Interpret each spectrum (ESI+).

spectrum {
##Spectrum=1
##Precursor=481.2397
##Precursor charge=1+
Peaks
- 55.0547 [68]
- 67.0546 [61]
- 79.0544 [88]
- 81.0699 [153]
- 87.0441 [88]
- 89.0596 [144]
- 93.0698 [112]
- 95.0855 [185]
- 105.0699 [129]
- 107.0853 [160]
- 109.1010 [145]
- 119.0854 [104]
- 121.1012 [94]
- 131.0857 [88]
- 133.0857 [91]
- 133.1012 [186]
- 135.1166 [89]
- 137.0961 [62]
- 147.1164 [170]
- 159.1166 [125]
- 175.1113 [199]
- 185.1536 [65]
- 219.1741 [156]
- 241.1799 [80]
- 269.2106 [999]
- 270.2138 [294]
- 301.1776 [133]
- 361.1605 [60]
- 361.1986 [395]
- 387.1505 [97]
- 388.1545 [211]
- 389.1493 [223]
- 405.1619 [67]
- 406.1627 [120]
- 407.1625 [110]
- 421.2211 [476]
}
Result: Ion formula probably C23H38NaO9+. Observed at 333 s.
Annotated peaks: 55.0547 = C4H7+; 67.0546 = C5H7+; 79.0544 = C6H7+; 81.0699 = C6H9+; 87.0441 = C4H7O2+; 89.0596 = C4H9O2+; 93.0698 = C7H9+; 95.0855 = C7H11+; 105.0699 = C8H9+; 107.0853 = C8H11+; 109.1010 = C8H13+; 119.0854 = C9H11+; 121.1012 = C9H13+; 131.0857 = C10H11+; 135.1166 = C10H15+; 137.0961 = C9H13O+; 147.1164 = C11H15+; 159.1166 = C12H15+; 175.1113 = C12H15O+; 185.1536 = C11H21O2+; 219.1741 = C15H23O+; 241.1799 = C14H25O3+; 269.2106 = C16H29O3+; 301.1776 = C17H26NaO3+; 361.1605 = C18H26NaO6+

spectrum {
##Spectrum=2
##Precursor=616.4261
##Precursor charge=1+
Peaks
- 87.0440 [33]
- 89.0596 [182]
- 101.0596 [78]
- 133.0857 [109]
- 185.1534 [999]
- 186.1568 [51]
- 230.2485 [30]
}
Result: Tentatively CCCCCCCCC(=O)OCCOCCOCCOCCOCCOCCOCCOCCOCCOCCO (C29H58O12, [M+NH4]+). Likely class: Fatty Acyls. Observed at 333 s.
Structure candidates for C29H58O12 [M+NH4]+, most likely first: 63% CCCCCCCCC(=O)OCCOCCOCCOCCOCCOCCOCCOCCOCCOCCO; 37% other
Annotated peaks: 89.0596 = C4H9O2+; 101.0596 = C5H9O2+; 185.1534 = C11H21O2+

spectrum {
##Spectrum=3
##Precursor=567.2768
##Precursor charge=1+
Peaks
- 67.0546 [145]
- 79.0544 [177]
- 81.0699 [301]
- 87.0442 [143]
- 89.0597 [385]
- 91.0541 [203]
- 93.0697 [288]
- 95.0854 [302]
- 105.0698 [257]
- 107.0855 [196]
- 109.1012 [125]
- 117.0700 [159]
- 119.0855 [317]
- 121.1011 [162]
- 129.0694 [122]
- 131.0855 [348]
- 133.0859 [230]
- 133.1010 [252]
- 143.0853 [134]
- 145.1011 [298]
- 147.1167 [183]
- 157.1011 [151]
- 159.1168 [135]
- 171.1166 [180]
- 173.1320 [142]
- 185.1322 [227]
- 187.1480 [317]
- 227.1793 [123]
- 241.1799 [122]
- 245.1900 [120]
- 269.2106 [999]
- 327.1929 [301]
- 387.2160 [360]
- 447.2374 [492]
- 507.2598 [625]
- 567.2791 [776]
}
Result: Likely formula C27H44O11 ([M+Na]+, ion C27H44NaO11+). This ion alone may not settle the call. Observed at 334 s.
Annotated peaks: 67.0546 = C5H7+; 79.0544 = C6H7+; 81.0699 = C6H9+; 87.0442 = C4H7O2+; 89.0597 = C4H9O2+; 91.0541 = C7H7+; 93.0697 = C7H9+; 95.0854 = C7H11+; 105.0698 = C8H9+; 107.0855 = C8H11+; 109.1012 = C8H13+; 117.0700 = C9H9+; 119.0855 = C9H11+; 121.1011 = C9H13+; 129.0694 = C10H9+; 131.0855 = C10H11+; 143.0853 = C11H11+; 145.1011 = C11H13+; 147.1167 = C11H15+; 157.1011 = C12H13+; 159.1168 = C12H15+; 171.1166 = C13H15+; 173.1320 = C13H17+; 185.1322 = C14H17+; 187.1480 = C14H19+; 227.1793 = C17H23+; 241.1799 = C14H25O3+; 245.1900 = C17H25O+; 269.2106 = C16H29O3+; 327.1929 = C19H28NaO3+; 387.2160 = C21H32NaO5+; 507.2598 = C27H39O9+; 567.2791 = C27H44NaO11+ precursor

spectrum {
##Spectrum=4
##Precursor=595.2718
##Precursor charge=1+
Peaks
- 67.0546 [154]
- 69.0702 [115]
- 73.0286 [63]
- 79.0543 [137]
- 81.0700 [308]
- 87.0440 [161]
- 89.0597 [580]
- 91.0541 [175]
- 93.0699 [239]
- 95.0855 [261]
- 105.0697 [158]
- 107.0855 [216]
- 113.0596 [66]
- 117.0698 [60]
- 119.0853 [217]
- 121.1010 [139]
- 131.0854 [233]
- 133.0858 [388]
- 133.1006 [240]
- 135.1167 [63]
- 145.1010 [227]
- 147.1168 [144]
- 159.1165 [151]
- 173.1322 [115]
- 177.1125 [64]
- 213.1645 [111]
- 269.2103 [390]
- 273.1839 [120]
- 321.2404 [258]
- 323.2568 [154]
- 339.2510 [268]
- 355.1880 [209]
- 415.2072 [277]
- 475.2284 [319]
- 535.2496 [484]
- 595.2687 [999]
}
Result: Ion formula probably C28H44NaO12+. This ion alone may not settle the call. Observed at 334 s.
Annotated peaks: 67.0546 = C5H7+; 69.0702 = C5H9+; 73.0286 = C3H5O2+; 79.0543 = C6H7+; 81.0700 = C6H9+; 87.0440 = C4H7O2+; 89.0597 = C4H9O2+; 91.0541 = C7H7+; 93.0699 = C7H9+; 95.0855 = C7H11+; 105.0697 = C8H9+; 107.0855 = C8H11+; 113.0596 = C6H9O2+; 117.0698 = C9H9+; 119.0853 = C9H11+; 121.1010 = C9H13+; 131.0854 = C10H11+; 135.1167 = C10H15+; 145.1010 = C11H13+; 147.1168 = C11H15+; 159.1165 = C12H15+; 173.1322 = C13H17+; 177.1125 = C8H17O4+; 213.1645 = C16H21+; 269.2103 = C16H29O3+; 355.1880 = C20H28NaO4+; 415.2072 = C22H32NaO6+; 475.2284 = C24H36NaO8+; 535.2496 = C26H40NaO10+; 595.2687 = C28H44NaO12+ precursor

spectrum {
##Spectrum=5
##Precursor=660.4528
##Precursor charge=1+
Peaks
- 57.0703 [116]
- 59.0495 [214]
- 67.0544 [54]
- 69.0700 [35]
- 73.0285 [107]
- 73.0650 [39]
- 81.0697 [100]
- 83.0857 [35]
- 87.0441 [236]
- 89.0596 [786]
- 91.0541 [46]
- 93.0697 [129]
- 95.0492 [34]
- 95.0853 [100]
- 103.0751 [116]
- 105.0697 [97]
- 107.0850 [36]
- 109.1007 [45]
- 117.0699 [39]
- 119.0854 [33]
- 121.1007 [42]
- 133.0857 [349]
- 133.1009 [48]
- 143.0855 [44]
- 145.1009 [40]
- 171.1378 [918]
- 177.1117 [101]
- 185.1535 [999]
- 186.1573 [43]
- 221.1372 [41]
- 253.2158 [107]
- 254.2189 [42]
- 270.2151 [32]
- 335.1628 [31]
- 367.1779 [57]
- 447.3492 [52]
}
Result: Ion formula probably C31H66NO13+. Observed at 335 s.
Structure candidates for C31H62O13 [M+NH4]+, most likely first: 14% CCCCCCCCC(=O)OCCOCCOCCOCCOCCOCCOCCOCCOCCOCCOCCO; 4% OCCOCCOCCOCCOCCOCCOCCOCCOCCOCCOCCOCCOCC1CCCCC1; 82% other
Annotated peaks: 57.0703 = C4H9+; 59.0495 = C3H7O+; 67.0544 = C5H7+; 73.0285 = C3H5O2+; 81.0697 = C6H9+; 87.0441 = C4H7O2+; 89.0596 = C4H9O2+; 91.0541 = C7H7+; 93.0697 = C7H9+; 95.0853 = C7H11+; 103.0751 = C5H11O2+; 105.0697 = C8H9+; 109.1007 = C8H13+; 121.1007 = C9H13+; 143.0855 = C11H11+; 171.1378 = C10H19O2+; 177.1117 = C8H17O4+; 185.1535 = C11H21O2+; 221.1372 = C10H21O5+; 253.2158 = C16H29O2+

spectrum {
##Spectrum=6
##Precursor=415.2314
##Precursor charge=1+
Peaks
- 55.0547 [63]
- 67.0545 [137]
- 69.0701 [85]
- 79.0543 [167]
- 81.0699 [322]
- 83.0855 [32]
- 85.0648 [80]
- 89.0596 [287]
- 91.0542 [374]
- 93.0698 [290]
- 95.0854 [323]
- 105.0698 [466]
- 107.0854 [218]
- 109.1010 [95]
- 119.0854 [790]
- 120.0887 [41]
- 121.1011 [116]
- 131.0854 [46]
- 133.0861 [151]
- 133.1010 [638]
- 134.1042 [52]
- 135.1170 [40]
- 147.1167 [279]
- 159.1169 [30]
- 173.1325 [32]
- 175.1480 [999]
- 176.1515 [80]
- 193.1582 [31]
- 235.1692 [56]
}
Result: Likely formula C21H34O8 ([M+H]+, ion C21H35O8+). Observed at 335 s.
Structure candidates for C21H34O8 [M+H]+, most likely first: 11% CC(=O)OC(C)C=CC1=C(C)CC(OC2OC(CO)C(O)C(O)C2O)CC1(C)C (in silico); 89% other
Annotated peaks: 55.0547 = C4H7+; 67.0545 = C5H7+; 69.0701 = C5H9+; 79.0543 = C6H7+; 81.0699 = C6H9+; 85.0648 = C5H9O+; 89.0596 = C4H9O2+; 91.0542 = C7H7+; 93.0698 = C7H9+; 95.0854 = C7H11+; 105.0698 = C8H9+; 107.0854 = C8H11+; 109.1010 = C8H13+; 119.0854 = C9H11+; 121.1011 = C9H13+; 131.0854 = C10H11+; 147.1167 = C11H15+; 175.1480 = C13H19+; 235.1692 = C15H23O2+

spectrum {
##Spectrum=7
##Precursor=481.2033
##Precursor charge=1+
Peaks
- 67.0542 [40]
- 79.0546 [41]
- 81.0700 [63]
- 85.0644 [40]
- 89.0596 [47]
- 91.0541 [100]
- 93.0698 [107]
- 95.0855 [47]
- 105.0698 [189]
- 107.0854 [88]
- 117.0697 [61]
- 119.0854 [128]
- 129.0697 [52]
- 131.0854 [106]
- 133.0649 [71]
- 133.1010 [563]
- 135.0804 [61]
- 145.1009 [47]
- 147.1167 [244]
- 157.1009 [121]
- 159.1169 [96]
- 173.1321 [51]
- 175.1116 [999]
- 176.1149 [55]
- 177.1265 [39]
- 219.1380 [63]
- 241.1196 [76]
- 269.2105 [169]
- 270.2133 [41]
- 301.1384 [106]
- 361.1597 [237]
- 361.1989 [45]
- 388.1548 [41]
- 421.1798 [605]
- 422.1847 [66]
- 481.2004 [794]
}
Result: Neutral losses: C6H12O6 to 301.1384. Low-mass fragments fit 173.1321 C13H17+, 159.1169 C12H15+, 157.1009 C12H13+, 147.1167 C11H15+, 135.0804 C9H11O+, 131.0854 C10H11+, 129.0697 C10H9+, 119.0854 C9H11+, 117.0697 C9H9+, 107.0854 C8H11+, 105.0698 C8H9+, 93.0698 C7H9+, 91.0541 C7H7+, 81.0700 C6H9+. Tentative formulas, best first: C19H33N2O12+, score 0.38. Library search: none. Observed at 335 s.

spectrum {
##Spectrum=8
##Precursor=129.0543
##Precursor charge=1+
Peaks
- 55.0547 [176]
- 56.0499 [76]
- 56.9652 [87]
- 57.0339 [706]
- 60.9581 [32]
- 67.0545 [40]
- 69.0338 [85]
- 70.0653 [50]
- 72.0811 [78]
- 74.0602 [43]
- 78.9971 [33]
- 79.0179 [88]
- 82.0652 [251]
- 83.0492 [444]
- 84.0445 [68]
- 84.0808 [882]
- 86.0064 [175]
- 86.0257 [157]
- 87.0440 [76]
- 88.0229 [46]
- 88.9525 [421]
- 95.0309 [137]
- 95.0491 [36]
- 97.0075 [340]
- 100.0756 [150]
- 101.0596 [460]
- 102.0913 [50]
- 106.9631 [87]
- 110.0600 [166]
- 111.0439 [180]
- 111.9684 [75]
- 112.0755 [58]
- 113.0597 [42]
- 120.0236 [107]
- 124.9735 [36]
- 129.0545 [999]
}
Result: Neutral losses: H2O to 111.0439, CO to 101.0596, CH2O2 to 83.0492, C2H2O3 to 55.0547. Low-mass fragments fit 87.0440 C4H7O2+, 84.0445 C4H6NO+, 83.0492 C5H7O+, 69.0338 C4H5O+, 57.0339 C3H5O+, 56.0499 C3H6N+, 55.0547 C4H7+. Formula: undetermined. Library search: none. Observed at 335 s.

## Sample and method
Species: Homo sapiens
Instrument: Q Exactive
Study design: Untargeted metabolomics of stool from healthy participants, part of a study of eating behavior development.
Clinical group: healthy
Material: stool
Extract: ethanol-water (9:1)
Method: C18 RP-UHPLC, Q Exactive, positive mode
Study: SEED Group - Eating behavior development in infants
Tags: Metabolomics
